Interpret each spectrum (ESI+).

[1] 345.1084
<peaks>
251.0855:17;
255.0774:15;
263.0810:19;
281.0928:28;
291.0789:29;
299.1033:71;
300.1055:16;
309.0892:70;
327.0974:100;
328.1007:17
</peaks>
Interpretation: C17H17N2O6+; most likely C17H16N2O6 as [M+H]+. No structure assigned. Observed at 3.8 min.

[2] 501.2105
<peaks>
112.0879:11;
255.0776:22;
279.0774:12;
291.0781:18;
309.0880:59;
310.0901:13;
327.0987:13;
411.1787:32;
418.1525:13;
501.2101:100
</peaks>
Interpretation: Unknown. Observed at 3.9 min.

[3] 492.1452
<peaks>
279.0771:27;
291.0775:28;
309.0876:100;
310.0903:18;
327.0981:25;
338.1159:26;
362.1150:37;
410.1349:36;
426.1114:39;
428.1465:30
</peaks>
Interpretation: Candidate ion formulas, none certain: C22H26N3O8S+, score 0.48. Observed at 4.1 min.

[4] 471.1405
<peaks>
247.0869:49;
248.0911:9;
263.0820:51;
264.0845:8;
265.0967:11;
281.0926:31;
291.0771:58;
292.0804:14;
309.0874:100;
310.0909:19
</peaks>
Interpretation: C23H23N2O9+; most likely C23H22N2O9 as [M+H]+. No structure assigned. Observed at 4.2 min.
Fragment ions: 247.0869 = C16H11N2O+ | 263.0820 = C16H11N2O2+ | 281.0926 = C16H13N2O3+ | 291.0771 = C17H11N2O3+ | 309.0874 = C17H13N2O4+

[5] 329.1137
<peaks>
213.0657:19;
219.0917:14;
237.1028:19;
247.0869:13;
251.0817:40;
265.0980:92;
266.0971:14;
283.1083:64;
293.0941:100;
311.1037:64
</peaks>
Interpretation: C17H17N2O5+; most likely C17H16N2O5 as [M+H]+. No structure assigned. Class: Harmala alkaloids. Observed at 4.2 min.
Fragment ions: 213.0657 = C12H9N2O2+ | 219.0917 = C15H11N2+ | 237.1028 = C15H13N2O+ | 247.0869 = C16H11N2O+ | 251.0817 = C15H11N2O2+ | 265.0980 = C16H13N2O2+ | 283.1083 = C16H15N2O3+ | 311.1037 = C17H15N2O4+
Chance of each structure for C17H16N2O5 [M+H]+: O=C(O)c1cc2c([nH]c3ccccc32)c(C(=O)CCC(O)CO)n1 (in silico) 17% | none of these 83%

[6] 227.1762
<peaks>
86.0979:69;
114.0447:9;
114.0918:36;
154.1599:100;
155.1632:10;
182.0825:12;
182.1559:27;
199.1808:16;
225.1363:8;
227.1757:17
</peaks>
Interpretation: Best ion formula, uncertain: C12H23N2O2+. A better scan would help confirm this. Observed at 4.3 min.
Fragment ions: 114.0918 = C6H12NO+ | 154.1599 = C10H20N+ | 199.1808 = C11H23N2O+ | 227.1757 = C12H23N2O2+ (precursor)
Chance of each structure for C12H22N2O2 [M+H]+: Cyclo(L-leucyl-leucyl), CC(C)CC1NC(=O)C(CC(C)C)NC1=O 6% | Cyclo-(Leu-Ile), CCC(C)C1N=C(O)C(CC(C)C)N=C1O 4% | none of these 90%

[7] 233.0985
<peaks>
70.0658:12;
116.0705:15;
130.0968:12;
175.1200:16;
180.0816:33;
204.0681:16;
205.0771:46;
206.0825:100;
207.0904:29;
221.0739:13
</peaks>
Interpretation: Unknown. Observed at 4.3 min.

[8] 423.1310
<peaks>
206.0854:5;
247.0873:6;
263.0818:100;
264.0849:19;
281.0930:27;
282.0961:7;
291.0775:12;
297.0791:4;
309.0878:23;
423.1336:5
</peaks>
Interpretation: Candidate ion formulas, none certain: C16H24N4NaO6S+, score 0.09. Observed at 4.5 min.

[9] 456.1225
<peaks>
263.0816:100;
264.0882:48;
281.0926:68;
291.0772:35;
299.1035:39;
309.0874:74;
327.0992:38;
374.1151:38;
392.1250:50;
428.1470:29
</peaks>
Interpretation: Best ion formula, uncertain: C22H22N3O6S+. Observed at 4.6 min.
Fragment ions: 263.0816 = C16H11N2O2+ | 264.0882 = C13H14NO5+ | 281.0926 = C16H13N2O3+ | 291.0772 = C17H11N2O3+ | 299.1035 = C16H15N2O4+ | 309.0874 = C17H13N2O4+ | 327.0992 = C17H15N2O5+ | 374.1151 = C21H16N3O4+ | 392.1250 = C21H18N3O5+

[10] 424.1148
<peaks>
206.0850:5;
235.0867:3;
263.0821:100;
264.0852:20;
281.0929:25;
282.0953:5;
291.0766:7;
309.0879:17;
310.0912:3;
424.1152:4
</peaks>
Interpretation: C21H18N3O7+; most likely C21H17N3O7 as [M+H]+. No structure assigned. Observed at 4.7 min.
Fragment ions: 263.0821 = C16H11N2O2+ | 281.0929 = C16H13N2O3+ | 291.0766 = C17H11N2O3+ | 309.0879 = C17H13N2O4+ | 424.1152 = C21H18N3O7+ (precursor)
Chance of each structure for C21H17N3O7 [M+H]+: O=C(O)CC(NC(=O)c1cc2c([nH]c3ccccc32)c(-c2ccc(CO)o2)n1)C(=O)O (in silico) 17% | none of these 83%

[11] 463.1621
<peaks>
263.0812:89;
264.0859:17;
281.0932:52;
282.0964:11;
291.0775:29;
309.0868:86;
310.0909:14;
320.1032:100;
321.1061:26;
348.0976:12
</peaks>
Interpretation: C24H23N4O6+; most likely C24H22N4O6 as [M+H]+. No structure assigned. Observed at 5.0 min.

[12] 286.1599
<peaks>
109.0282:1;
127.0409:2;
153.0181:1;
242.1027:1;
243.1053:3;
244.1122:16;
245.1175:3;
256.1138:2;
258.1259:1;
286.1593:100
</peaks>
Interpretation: C21H20N+; most likely C21H19N as [M+H]+. No structure assigned. Class: Indoles and derivatives. Observed at 5.0 min.
Fragment ions: 243.1053 = C18H13N+• | 244.1122 = C18H14N+ | 256.1138 = C19H14N+ | 286.1593 = C21H20N+ (precursor)

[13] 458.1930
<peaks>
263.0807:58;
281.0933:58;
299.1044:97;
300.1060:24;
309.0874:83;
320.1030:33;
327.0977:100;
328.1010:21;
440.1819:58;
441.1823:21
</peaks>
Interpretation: C23H28N3O7+; most likely C23H27N3O7 as [M+H]+. No structure assigned. A better scan would help confirm this. Observed at 5.0 min.
Fragment ions: 281.0933 = C16H13N2O3+ | 299.1044 = C16H15N2O4+ | 309.0874 = C17H13N2O4+ | 327.0977 = C17H15N2O5+ | 440.1819 = C23H26N3O6+

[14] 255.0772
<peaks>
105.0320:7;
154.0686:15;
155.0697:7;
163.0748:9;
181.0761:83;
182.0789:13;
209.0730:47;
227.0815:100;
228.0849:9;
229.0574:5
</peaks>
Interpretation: Neutral losses: CO to 227.0815, CH2O2 to 209.0730, C2H2O3 to 181.0761. Observed at 5.1 min.

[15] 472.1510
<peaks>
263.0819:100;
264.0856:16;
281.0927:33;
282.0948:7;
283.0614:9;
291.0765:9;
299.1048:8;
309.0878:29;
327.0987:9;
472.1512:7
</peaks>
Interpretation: C26H22N3O6+; most likely C26H21N3O6 as [M+H]+. No structure assigned. A better scan would help confirm this. Observed at 5.3 min.
Fragment ions: 263.0819 = C16H11N2O2+ | 281.0927 = C16H13N2O3+ | 283.0614 = C16H11O5+ | 291.0765 = C17H11N2O3+ | 309.0878 = C17H13N2O4+ | 327.0987 = C17H15N2O5+ | 472.1512 = C26H22N3O6+ (precursor)
Chance of each structure for C26H21N3O6 [M+H]+: O=C(NC(Cc1ccc(O)cc1)C(=O)O)c1cc2c([nH]c3ccccc32)c(-c2ccc(CO)o2)n1 (in silico) 17% | none of these 83%

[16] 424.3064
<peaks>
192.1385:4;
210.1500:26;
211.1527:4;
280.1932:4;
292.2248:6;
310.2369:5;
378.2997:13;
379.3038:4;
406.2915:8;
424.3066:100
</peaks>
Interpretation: Composition C24H42NO5+; not identified further. Observed at 5.5 min.

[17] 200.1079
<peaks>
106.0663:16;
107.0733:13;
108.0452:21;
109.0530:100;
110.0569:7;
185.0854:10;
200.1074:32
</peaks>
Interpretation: C13H14NO+; most likely C13H13NO as [M+H]+. No structure assigned. Class: Benzene and substituted derivatives. A better scan would help confirm this. Observed at 5.6 min.
Fragment ions: 106.0663 = C7H8N+ | 107.0733 = C7H9N+• | 108.0452 = C6H6NO+ | 109.0530 = C6H7NO+• | 200.1074 = C13H14NO+ (precursor)

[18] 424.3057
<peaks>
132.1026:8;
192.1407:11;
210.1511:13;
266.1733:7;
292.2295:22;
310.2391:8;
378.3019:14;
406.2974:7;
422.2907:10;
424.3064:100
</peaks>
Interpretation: Best ion formula, uncertain: C24H42NO5+. A better scan would help confirm this. Observed at 5.6 min.

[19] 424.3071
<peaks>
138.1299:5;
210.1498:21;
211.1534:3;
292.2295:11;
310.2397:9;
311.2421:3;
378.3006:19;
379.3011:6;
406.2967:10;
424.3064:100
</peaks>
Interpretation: C24H42NO5+; most likely C24H41NO5 as [M+H]+. No structure assigned. Observed at 5.8 min.
Fragment ions: 210.1498 = C12H20NO2+ | 310.2397 = C18H32NO3+ | 378.3006 = C23H40NO3+ | 406.2967 = C24H40NO4+ | 424.3064 = C24H42NO5+ (precursor)

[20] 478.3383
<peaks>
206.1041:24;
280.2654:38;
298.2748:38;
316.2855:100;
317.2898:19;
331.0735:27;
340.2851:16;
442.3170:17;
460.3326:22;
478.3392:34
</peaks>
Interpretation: C24H48NO8+; most likely C24H47NO8 as [M+H]+. No structure assigned. A better scan would help confirm this. Observed at 5.8 min.
Fragment ions: 298.2748 = C18H36NO2+ | 316.2855 = C18H38NO3+ | 340.2851 = C20H38NO3+ | 442.3170 = C24H44NO6+ | 478.3392 = C24H48NO8+ (precursor)

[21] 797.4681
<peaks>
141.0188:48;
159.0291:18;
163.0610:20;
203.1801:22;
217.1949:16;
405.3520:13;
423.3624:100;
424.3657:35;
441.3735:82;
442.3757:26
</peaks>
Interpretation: [M+H]+ of C42H68O14; a weak lead is Soyasaponin III, CC1(C)CC(O)C2(C)CCC3(C)C(=CCC4C5(C)CCC(OC6OC(C(=O)O)C(O)C(O)C6OC6OC(CO)C(O)C(O)C6O)C(C)(CO)C5CCC43C)C2C1 or something close to it. Class: Prenol lipids. Observed at 5.9 min.
Fragment ions: 141.0188 = C6H5O4+ | 159.0291 = C6H7O5+ | 163.0610 = C6H11O5+ | 203.1801 = C15H23+ | 217.1949 = C16H25+ | 405.3520 = C30H45+ | 423.3624 = C30H47O+ | 441.3735 = C30H49O2+
Chance of each structure for C42H68O14 [M+H]+: Soyasaponin III, CC1(C)CC(O)C2(C)CCC3(C)C(=CCC4C5(C)CCC(OC6OC(C(=O)O)C(O)C(O)C6OC6OC(CO)C(O)C(O)C6O)C(C)(CO)C5CCC43C)C2C1 69% | CC1(C)CC2C3=CCC4C5(C)CCC(OC6OC(C(=O)O)C(O)C(O)C6OC6OC(CO)C(O)C(O)C6O)C(C)(CO)C5CCC4(C)C3(C)CCC2(C)CC1O 7% | none of these 24%

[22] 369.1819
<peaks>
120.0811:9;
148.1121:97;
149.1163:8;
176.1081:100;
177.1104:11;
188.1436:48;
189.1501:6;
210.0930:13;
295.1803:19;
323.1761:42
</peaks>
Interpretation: C21H25N2O4+; most likely C21H24N2O4 as [M+H]+. No structure assigned. Class: Carboxylic acids and derivatives. Observed at 5.9 min.
Fragment ions: 120.0811 = C8H10N+ | 148.1121 = C10H14N+ | 176.1081 = C11H14NO+ | 188.1436 = C13H18N+ | 210.0930 = C14H12NO+ | 323.1761 = C20H23N2O2+

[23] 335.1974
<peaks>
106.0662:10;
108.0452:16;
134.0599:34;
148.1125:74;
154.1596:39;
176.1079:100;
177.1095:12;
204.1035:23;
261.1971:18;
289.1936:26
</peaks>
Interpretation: C18H27N2O4+; most likely C18H26N2O4 as [M+H]+. No structure assigned. Class: Carboxylic acids and derivatives. Observed at 6.0 min.
Fragment ions: 106.0662 = C7H8N+ | 108.0452 = C6H6NO+ | 134.0599 = C8H8NO+ | 148.1125 = C10H14N+ | 154.1596 = C10H20N+ | 176.1079 = C11H14NO+ | 204.1035 = C12H14NO2+ | 261.1971 = C16H25N2O+

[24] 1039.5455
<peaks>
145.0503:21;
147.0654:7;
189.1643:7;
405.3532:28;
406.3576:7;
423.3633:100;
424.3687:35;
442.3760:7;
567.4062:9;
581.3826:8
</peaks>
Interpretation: Best ion formula, uncertain: C53H83O20+. This ion alone may not settle the call. Observed at 6.1 min.
Fragment ions: 145.0503 = C6H9O4+ | 147.0654 = C6H11O4+ | 189.1643 = C14H21+ | 405.3532 = C30H45+ | 423.3633 = C30H47O+

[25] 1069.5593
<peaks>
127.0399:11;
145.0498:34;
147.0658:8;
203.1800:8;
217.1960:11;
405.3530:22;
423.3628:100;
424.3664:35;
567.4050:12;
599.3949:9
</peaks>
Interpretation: Likely Soyasaponin bg, CC1=C(O)C(=O)CC(OC2CC(C)(C)CC3C4=CCC5C6(C)CCC(OC7OC(C(=O)O)C(O)C(O)C7OC7OC(CO)C(O)C(O)C7OC7OC(C)C(O)C(O)C7O)C(C)(CO)C6CCC5(C)C4(C)CCC23C)O1 or a close isomer (C54H84O21, [M+H]+). Observed at 6.1 min.
Fragment ions: 127.0399 = C6H7O3+ | 145.0498 = C6H9O4+ | 147.0658 = C6H11O4+ | 203.1800 = C15H23+ | 217.1960 = C16H25+ | 405.3530 = C30H45+ | 423.3628 = C30H47O+ | 599.3949 = C36H55O7+
Chance of each structure for C54H84O21 [M+H]+: Soyasaponin bg, CC1=C(O)C(=O)CC(OC2CC(C)(C)CC3C4=CCC5C6(C)CCC(OC7OC(C(=O)O)C(O)C(O)C7OC7OC(CO)C(O)C(O)C7OC7OC(C)C(O)C(O)C7O)C(C)(CO)C6CCC5(C)C4(C)CCC23C)O1 72% | none of these 28%

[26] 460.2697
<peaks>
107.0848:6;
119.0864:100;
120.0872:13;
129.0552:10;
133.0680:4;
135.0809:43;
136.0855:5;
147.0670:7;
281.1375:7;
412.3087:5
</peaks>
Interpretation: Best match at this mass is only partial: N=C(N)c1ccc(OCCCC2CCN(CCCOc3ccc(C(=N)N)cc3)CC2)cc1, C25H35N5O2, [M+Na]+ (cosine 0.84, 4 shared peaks). Small ions: 147.0670 C7H7N4+, 135.0809 C9H11O+, 129.0552 C6H9O3+, 119.0864 C9H11+. Observed at 6.3 min.

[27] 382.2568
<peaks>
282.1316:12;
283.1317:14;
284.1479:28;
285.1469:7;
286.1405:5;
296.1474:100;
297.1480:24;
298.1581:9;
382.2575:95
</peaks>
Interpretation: Unknown. Observed at 6.9 min.

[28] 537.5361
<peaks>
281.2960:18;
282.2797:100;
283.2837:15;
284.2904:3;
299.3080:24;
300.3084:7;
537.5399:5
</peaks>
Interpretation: [M+H]+ of C34H68N2O2; a weak lead is N-[2-(hexadecanoylamino)ethyl]hexadecanamide, CCCCCCCCCCCCCCCC(=O)NCCNC(=O)CCCCCCCCCCCCCCC or something close to it. Class: Fatty Acyls. Observed at 12.0 min.
Fragment ions: 281.2960 = C18H37N2+ | 282.2797 = C18H36NO+ | 537.5399 = C34H69N2O2+ (precursor)
Chance of each structure for C34H68N2O2 [M+H]+: N-[2-(hexadecanoylamino)ethyl]hexadecanamide, CCCCCCCCCCCCCCCC(=O)NCCNC(=O)CCCCCCCCCCCCCCC 68% | none of these 32%

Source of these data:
Source given for the study: food fermentation metagenome
Acquired on: maXis
Preparation in this study: Standard ethanol extraction; C18 reversed-phase UHPLC, Bruker maXis Impact, positive polarity data-dependent LC-MS/MS.
Sample: dose: 10 uL injection; material: Miso_fermented_soybean_paste; extract: ethanol; method: maXis Impact, C18 RP-UHPLC, positive mode LC-MS/MS; food description: Organic Traditional Red Miso - Miso Master Organic - miso paste (very brown)
Dataset: GFOP - Food - Plate4 fermented
Repository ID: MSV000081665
